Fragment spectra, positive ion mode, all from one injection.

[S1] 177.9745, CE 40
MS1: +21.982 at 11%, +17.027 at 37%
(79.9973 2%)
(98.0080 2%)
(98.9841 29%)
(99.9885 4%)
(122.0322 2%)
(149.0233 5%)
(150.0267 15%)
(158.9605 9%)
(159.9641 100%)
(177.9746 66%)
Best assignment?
The ion is CH7O6P2+. What was isolated is the M+1 isotope of that ion. It comes off at 1025 s.

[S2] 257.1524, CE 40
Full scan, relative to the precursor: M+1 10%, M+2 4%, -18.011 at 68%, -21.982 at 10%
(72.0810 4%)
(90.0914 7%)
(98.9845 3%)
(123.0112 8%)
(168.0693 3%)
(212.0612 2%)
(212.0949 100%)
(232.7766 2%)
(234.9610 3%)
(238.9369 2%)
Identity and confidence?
Precursor loses C2H7N to 212.0949. Low-mass fragments fit 90.0914 C4H12NO+. Formula: undetermined. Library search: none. It comes off at 1025 s.

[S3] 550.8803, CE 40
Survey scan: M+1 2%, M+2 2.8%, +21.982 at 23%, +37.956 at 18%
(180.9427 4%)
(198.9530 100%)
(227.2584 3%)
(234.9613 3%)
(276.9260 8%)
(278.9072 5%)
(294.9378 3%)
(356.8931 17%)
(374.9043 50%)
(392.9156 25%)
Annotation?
Likely inorganic or metal-containing ion. It comes off at 1027 s.

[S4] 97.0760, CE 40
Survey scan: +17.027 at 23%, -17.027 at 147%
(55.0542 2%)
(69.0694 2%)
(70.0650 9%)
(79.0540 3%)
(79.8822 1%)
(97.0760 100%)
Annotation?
C5H9N2+; most likely C5H8N2 as [M+H]+. No structure assigned. It comes off at 1028 s.
Assigned peaks: m/z 97.0760 precursor; m/z 70.0650 C4H8N+ loss of HCN; m/z 55.0542 C4H7+ loss of CH2N2
Possible structures for C5H8N2 [M+H]+ (probability): Pyrrolidine-1-carbonitrile, N#CN1CCCC1: 9%; 4,5-dimethyl-1H-imidazole, Cc1nc[nH]c1C: 6%; none of these: 85%

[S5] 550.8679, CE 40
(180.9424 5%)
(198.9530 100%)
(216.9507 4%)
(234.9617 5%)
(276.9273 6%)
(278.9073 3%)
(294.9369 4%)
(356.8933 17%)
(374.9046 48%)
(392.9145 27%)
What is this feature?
Likely inorganic or metal-containing ion. The spectrum may be mixed. It comes off at 1024 s.

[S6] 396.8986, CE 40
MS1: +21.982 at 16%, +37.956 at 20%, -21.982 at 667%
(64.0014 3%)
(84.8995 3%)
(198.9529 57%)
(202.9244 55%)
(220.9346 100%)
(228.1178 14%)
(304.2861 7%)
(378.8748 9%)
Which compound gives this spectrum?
Likely inorganic or metal-containing ion. It comes off at 1027 s.

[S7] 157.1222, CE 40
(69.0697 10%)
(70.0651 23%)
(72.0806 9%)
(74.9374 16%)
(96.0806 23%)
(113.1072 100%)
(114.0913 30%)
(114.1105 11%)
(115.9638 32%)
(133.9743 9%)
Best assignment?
Low-mass fragments fit 114.0913 C6H12NO+, 113.1072 C6H13N2+, 96.0806 C6H10N+, 69.0697 C5H9+. Formula: undetermined. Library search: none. The spectrum may be mixed. It comes off at 1024 s.

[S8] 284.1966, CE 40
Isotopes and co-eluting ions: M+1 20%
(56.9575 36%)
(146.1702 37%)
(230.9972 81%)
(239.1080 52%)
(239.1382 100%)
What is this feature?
Tentative composition C14H26N3O3+. It comes off at 1025 s.

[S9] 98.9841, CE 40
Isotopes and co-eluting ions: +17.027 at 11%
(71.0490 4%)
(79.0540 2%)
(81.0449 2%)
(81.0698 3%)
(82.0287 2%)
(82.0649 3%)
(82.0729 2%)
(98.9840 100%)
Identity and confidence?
Tentative composition H4O4P+. Possibly formed in the source. It comes off at 1027 s.

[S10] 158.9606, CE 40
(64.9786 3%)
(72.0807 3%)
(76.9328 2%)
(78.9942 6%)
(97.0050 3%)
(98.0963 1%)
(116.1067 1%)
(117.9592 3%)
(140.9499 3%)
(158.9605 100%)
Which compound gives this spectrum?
The ion is CH5O5P2+. This ion alone may not settle the call. It comes off at 1026 s.

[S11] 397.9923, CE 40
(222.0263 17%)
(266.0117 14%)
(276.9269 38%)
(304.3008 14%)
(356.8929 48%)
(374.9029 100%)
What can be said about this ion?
Likely inorganic or metal-containing ion. It comes off at 1025 s.

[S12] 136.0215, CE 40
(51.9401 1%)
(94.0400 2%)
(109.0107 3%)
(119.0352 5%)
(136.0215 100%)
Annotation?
Tentative composition C7H6NS+. The spectrum may be mixed. It comes off at 1024 s.

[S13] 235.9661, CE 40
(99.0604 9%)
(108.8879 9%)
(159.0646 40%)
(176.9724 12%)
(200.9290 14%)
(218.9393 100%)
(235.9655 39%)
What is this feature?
Likely inorganic or metal-containing ion. It comes off at 1027 s.

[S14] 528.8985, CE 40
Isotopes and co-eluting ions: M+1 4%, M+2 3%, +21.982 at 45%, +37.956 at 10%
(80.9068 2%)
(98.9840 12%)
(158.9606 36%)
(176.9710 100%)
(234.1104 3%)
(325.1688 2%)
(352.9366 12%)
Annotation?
Likely inorganic or metal-containing ion. It comes off at 1026 s.

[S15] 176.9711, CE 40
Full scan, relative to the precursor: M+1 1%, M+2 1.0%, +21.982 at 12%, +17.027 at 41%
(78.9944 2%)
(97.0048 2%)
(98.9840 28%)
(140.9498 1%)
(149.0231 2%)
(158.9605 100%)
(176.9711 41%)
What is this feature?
Tentatively Medronic acid, O=P(O)(O)CP(=O)(O)O or a related isomer (CH6O6P2, [M+H]+). Class: Organic phosphonic acids and derivatives. It comes off at 1026 s.
Assigned peaks: m/z 176.9711 precursor; m/z 158.9605 CH5O5P2+ loss of H2O
Possible structures for CH6O6P2 [M+H]+ (probability): Medronic acid, O=P(O)(O)CP(=O)(O)O: 47%; none of these: 53%

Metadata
Instrument: Thermo Q Exactive HF-X Orbitrap
Study design: Untargeted metabolomics of mouse cortex and hippocampus compares normal daily sleep, rebound sleep after gentle sleep deprivation, and sickness sleep after LPS injection. All samples were collected at the same time of day to remove circadian effects.
This injection: run type: pooled QC; method: data-dependent MS/MS, positive mode; material: Brain; chromatography: HILIC; SeQuant ZIC- pHILIC (150 x 2.1mm,5um)
Project: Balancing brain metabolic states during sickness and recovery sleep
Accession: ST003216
